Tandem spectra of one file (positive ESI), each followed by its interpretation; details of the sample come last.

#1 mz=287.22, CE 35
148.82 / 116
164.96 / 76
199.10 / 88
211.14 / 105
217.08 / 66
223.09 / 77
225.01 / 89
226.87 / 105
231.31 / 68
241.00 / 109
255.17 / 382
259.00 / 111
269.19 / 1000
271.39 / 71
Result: Best ion formula, uncertain: C16H31O4+. This spectrum alone may not be enough to confirm it. The spectrum may be mixed. Retention time: 3866 s.

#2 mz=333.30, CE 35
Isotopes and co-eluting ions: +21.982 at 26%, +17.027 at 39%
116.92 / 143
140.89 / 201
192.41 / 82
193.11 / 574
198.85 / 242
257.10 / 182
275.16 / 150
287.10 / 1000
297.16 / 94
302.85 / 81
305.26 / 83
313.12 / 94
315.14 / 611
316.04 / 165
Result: Best ion formula, uncertain: C19H41O4+. This spectrum alone may not be enough to confirm it. Retention time: 3884 s.

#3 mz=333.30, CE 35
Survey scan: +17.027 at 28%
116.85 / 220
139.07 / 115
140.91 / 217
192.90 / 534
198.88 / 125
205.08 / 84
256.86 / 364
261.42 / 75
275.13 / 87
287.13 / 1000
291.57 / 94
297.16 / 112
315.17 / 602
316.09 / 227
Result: Best ion formula, uncertain: C19H41O4+. This spectrum alone may not be enough to confirm it. Retention time: 3940 s.

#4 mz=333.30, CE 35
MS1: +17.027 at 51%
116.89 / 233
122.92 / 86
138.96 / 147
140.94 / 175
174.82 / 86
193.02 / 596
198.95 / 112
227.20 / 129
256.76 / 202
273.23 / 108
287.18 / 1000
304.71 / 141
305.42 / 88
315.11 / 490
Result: Best ion formula, uncertain: C19H41O4+. This spectrum alone may not be enough to confirm it. Retention time: 3964 s.

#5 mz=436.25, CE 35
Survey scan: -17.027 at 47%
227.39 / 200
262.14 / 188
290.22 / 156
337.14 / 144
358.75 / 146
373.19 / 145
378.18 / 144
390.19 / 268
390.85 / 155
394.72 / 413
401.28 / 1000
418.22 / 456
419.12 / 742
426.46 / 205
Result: Best ion formula, uncertain: C20H38NO9+. This spectrum alone may not be enough to confirm it. Retention time: 3991 s.

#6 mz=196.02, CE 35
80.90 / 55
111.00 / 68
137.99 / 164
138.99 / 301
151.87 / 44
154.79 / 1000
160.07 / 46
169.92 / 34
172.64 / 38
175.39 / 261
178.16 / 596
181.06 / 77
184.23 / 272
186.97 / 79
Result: Best ion formula, uncertain: C9H7ClNO2+. This spectrum alone may not be enough to confirm it. The spectrum may be mixed. Retention time: 4013 s.

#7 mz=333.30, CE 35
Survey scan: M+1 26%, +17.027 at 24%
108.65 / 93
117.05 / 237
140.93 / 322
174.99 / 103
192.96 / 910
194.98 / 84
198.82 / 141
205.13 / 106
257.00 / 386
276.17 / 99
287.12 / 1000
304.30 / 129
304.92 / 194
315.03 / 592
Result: Best ion formula, uncertain: C19H41O4+. This spectrum alone may not be enough to confirm it. Retention time: 4020 s.

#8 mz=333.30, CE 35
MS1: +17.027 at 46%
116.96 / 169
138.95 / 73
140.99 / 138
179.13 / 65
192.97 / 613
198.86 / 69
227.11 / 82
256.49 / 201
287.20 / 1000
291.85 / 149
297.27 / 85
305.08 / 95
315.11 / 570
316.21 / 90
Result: Best ion formula, uncertain: C19H41O4+. This spectrum alone may not be enough to confirm it. Retention time: 4069 s.

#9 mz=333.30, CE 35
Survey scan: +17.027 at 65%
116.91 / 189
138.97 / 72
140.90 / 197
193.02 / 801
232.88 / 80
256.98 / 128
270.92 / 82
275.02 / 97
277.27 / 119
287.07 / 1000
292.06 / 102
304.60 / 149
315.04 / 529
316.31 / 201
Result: Best ion formula, uncertain: C19H41O4+. This spectrum alone may not be enough to confirm it. Retention time: 4112 s.

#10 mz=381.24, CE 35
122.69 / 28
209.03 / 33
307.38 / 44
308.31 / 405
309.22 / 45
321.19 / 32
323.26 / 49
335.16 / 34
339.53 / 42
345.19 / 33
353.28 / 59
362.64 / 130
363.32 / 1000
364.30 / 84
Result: Best ion formula, uncertain: C25H33O3+. This spectrum alone may not be enough to confirm it. The spectrum may be mixed. Retention time: 4123 s.

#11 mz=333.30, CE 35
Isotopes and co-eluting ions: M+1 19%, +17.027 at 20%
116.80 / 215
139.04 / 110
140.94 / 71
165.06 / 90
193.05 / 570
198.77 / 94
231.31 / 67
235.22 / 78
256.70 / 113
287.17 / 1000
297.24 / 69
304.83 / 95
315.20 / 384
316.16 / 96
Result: Best ion formula, uncertain: C19H41O4+. This spectrum alone may not be enough to confirm it. Retention time: 4187 s.

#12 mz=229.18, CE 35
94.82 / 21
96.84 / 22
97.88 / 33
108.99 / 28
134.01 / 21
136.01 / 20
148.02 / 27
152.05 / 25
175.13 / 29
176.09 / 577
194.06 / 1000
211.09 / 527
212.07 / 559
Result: Best ion formula, uncertain: C13H25O3+. This spectrum alone may not be enough to confirm it. The spectrum may be mixed. Retention time: 4230 s.

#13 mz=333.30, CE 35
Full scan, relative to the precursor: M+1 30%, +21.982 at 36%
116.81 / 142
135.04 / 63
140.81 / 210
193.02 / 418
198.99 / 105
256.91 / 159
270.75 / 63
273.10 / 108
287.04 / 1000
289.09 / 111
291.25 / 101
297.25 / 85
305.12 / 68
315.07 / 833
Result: Best ion formula, uncertain: C19H41O4+. This spectrum alone may not be enough to confirm it. Retention time: 4260 s.

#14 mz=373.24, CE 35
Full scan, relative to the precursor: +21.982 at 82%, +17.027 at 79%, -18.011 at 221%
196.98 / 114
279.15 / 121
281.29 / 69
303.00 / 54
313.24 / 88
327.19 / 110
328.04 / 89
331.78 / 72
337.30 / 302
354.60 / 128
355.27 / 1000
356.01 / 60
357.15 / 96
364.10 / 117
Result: Best ion formula, uncertain: C23H33O4+. This spectrum alone may not be enough to confirm it. Retention time: 4264 s.

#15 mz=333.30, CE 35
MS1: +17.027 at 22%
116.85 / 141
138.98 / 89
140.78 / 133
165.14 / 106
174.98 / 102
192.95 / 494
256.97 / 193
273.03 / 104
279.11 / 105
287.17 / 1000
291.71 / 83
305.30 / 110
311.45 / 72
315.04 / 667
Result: Best ion formula, uncertain: C19H41O4+. This spectrum alone may not be enough to confirm it. Retention time: 4305 s.

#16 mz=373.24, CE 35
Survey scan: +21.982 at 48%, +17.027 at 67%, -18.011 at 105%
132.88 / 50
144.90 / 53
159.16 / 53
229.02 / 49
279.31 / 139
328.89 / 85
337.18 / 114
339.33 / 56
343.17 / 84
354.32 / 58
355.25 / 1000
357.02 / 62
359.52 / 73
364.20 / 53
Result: Best ion formula, uncertain: C23H33O4+. This spectrum alone may not be enough to confirm it. Retention time: 4336 s.

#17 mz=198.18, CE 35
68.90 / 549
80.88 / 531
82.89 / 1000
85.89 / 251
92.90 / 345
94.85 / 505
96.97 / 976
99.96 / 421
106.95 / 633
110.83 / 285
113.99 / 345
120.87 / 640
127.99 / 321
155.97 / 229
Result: Best ion formula, uncertain: C12H24NO+. This spectrum alone may not be enough to confirm it. The spectrum may be mixed. Retention time: 4377 s.

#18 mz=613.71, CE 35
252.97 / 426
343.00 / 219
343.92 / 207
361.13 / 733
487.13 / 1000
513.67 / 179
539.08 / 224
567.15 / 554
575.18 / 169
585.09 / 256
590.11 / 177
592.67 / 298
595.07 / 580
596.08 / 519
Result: Likely multiply charged ion. Another ion of the same compound would help confirm this. The spectrum may be mixed. Retention time: 4418 s.

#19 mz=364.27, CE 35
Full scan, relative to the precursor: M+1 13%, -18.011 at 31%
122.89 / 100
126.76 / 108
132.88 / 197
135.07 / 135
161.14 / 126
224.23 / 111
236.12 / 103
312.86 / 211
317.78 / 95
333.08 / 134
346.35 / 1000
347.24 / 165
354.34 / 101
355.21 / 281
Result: Best ion formula, uncertain: C18H38NO6+. This spectrum alone may not be enough to confirm it. Retention time: 4469 s.

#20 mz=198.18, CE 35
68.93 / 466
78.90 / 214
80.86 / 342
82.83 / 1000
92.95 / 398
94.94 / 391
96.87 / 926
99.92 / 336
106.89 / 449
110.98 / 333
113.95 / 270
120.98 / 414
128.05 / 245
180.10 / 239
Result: Best ion formula, uncertain: C12H24NO+. This spectrum alone may not be enough to confirm it. Retention time: 4515 s.

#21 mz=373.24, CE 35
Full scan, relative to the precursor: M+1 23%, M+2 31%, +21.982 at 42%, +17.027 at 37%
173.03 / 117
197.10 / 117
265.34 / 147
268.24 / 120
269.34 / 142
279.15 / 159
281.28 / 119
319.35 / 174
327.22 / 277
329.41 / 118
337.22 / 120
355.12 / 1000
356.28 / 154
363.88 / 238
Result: Best ion formula, uncertain: C23H33O4+. This spectrum alone may not be enough to confirm it. Retention time: 4517 s.

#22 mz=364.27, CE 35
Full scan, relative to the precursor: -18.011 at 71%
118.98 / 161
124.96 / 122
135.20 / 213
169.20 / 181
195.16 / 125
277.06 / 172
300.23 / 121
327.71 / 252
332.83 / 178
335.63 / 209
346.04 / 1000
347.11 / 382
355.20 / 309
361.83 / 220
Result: Best ion formula, uncertain: C18H38NO6+. This spectrum alone may not be enough to confirm it. Retention time: 4557 s.

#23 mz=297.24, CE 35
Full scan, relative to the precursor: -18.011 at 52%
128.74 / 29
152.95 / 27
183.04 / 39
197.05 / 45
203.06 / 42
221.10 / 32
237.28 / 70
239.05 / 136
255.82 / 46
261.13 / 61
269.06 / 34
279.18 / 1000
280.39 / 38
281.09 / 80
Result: Best ion formula, uncertain: C18H33O3+. This spectrum alone may not be enough to confirm it. Retention time: 4561 s.

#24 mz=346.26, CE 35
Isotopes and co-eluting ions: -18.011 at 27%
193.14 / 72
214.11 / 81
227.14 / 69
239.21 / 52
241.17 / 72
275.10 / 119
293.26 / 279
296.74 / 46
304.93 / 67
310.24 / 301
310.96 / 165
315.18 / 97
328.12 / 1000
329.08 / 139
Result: Best ion formula, uncertain: C18H36NO5+. This spectrum alone may not be enough to confirm it. Retention time: 4598 s.

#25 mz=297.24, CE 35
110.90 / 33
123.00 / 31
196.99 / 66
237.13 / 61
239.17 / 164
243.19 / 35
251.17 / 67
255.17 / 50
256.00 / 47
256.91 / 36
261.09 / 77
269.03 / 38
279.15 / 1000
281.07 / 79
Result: Best ion formula, uncertain: C18H33O3+. This spectrum alone may not be enough to confirm it. Retention time: 4625 s.

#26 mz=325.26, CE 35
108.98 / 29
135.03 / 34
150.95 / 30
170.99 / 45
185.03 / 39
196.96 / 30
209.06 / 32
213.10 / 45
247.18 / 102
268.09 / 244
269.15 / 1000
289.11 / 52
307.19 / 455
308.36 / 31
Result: Best ion formula, uncertain: C23H33O+. This spectrum alone may not be enough to confirm it. Retention time: 4638 s.

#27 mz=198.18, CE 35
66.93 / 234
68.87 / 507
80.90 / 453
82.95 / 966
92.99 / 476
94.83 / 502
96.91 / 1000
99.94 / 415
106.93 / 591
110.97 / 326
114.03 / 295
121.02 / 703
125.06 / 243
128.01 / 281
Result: Best ion formula, uncertain: C12H24NO+. This spectrum alone may not be enough to confirm it. Retention time: 4677 s.

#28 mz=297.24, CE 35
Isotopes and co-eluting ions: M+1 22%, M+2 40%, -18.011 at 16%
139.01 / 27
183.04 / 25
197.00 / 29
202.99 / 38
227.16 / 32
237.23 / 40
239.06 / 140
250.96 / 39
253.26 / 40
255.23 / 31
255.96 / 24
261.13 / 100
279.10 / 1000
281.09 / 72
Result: Best ion formula, uncertain: C18H33O3+. This spectrum alone may not be enough to confirm it. Retention time: 4689 s.

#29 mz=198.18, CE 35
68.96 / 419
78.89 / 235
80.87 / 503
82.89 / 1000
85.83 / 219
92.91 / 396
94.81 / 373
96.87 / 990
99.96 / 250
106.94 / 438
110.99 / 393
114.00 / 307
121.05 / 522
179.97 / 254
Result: Best ion formula, uncertain: C12H24NO+. This spectrum alone may not be enough to confirm it. Retention time: 4707 s.

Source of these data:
MS platform: LTQ-FT (Thermo Fisher Scientific)
Sample metadata: a blank or control run
Title: LC-MS analysis of 15 vegetables and fruits
